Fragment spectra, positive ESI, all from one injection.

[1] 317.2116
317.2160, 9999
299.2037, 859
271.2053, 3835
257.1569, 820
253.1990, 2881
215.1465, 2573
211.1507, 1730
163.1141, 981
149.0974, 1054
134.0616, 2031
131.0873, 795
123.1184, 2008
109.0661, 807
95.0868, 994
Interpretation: Losses from the precursor: CH2O2 to 271.2053. Fragments with one fitting formula: 149.0974 C10H13O+. RT 171 s.

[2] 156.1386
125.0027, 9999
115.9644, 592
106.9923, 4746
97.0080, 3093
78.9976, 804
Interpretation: Best ion formula, uncertain: C9H18NO+. May be an in-source fragment. Some main peaks are unassigned, so the spectrum may be mixed. RT 172 s.

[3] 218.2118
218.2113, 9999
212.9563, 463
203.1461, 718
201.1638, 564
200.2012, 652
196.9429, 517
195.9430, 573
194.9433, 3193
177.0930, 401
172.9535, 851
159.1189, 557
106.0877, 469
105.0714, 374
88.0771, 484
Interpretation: Best ion formula, uncertain: C12H28NO2+. RT 173 s.

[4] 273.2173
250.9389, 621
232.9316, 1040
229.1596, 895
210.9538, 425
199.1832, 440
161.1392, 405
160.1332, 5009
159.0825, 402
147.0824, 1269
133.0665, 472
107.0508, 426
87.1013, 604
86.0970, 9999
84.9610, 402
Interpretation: Likely formula C14H28N2O3 ([M+H]+, ion C14H29N2O3+). A better scan would help confirm this. RT 173 s.
Peak formulas, by exact mass: 86.0970: C5H12N+; 160.1332: C8H18NO2+

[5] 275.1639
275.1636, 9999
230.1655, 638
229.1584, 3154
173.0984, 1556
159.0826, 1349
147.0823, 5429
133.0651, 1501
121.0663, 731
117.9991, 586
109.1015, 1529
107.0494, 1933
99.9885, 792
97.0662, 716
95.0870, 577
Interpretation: Losses from the precursor: CH2O2 to 229.1584. Fragments with one fitting formula: 109.1015 C8H13+. RT 174 s.

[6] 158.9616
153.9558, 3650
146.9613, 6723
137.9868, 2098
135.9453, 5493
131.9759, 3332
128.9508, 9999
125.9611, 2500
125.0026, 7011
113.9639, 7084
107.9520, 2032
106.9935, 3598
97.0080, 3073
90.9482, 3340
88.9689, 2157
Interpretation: Likely inorganic or metal-containing ion. RT 174 s.

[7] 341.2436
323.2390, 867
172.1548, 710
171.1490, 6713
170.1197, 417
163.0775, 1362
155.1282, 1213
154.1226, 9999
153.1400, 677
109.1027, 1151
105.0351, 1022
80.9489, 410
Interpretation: Formula candidates: C18H33N2O4+ (score 0.21, explains 36%). RT 174 s.

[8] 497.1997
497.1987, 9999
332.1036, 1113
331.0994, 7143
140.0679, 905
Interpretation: Likely formula C22H34O11 ([M+Na]+, ion C22H34NaO11+). A better scan would help confirm this. RT 175 s.
Peak formulas, by exact mass: 331.0994: C12H20NaO9+; 497.1987: C22H34NaO11+ precursor

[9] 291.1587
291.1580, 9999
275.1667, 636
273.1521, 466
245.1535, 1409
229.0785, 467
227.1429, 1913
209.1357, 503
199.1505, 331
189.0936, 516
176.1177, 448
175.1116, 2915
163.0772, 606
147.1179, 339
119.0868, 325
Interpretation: Formula candidates: C17H23O4+ (score 0.78, explains 45%). Top candidate: [M+H]+ of C17H22O4. Under C17H23O4+: assigned ions: 245.1535 C16H21O2+, 227.1429 C16H19O+, 175.1116 C12H15O+, 147.1179 C11H15+, 119.0868 C9H11+. Losses from the precursor: CH2O2 to 245.1535, CH2O2 + H2O to 227.1429. RT 175 s.

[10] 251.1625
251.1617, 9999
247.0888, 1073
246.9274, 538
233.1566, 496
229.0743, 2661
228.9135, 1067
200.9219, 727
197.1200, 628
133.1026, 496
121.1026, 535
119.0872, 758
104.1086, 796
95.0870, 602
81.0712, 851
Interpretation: Not annotated. RT 176 s.

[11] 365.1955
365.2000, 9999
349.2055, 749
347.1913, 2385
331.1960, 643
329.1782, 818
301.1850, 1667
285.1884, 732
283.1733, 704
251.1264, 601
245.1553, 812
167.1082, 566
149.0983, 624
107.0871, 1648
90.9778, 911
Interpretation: No confident match or formula. RT 177 s.

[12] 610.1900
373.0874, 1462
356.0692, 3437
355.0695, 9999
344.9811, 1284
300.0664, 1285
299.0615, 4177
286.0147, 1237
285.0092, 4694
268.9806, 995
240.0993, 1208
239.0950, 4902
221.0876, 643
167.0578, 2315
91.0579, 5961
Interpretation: Likely siloxane background ion. RT 177 s.

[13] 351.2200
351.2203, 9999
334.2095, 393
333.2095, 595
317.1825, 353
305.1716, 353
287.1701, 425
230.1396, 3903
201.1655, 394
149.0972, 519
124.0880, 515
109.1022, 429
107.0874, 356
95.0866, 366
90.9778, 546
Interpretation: Losses from the precursor: H2O to 333.2095. Fragments with one fitting formula: 149.0972 C10H13O+, 109.1022 C8H13+, 95.0866 C7H11+. RT 178 s.

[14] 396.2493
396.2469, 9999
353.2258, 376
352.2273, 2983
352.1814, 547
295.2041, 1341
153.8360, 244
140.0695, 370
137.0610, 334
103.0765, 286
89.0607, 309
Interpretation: Formula candidates: C20H34N3O5+ (score 0.21, explains 65%); C18H39NO6P+ (score 0.09, explains 65%). Fragments with one fitting formula: 137.0610 C8H9O2+, 103.0765 C5H11O2+, 89.0607 C4H9O2+. RT 179 s.

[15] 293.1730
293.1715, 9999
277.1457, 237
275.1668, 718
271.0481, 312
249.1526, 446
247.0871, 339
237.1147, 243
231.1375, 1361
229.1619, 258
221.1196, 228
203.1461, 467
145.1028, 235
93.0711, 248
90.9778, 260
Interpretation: Unassigned. RT 181 s.

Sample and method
Species named by the depositors: Homo sapiens
MS platform: Q Exactive
Preparation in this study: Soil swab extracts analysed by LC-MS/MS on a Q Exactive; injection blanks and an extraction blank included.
Material: soil beneath corpse left hip
Treatment: corpse decomposition
Time: 2 days since placement
Health: pre rupture
Setting: pine forest
Data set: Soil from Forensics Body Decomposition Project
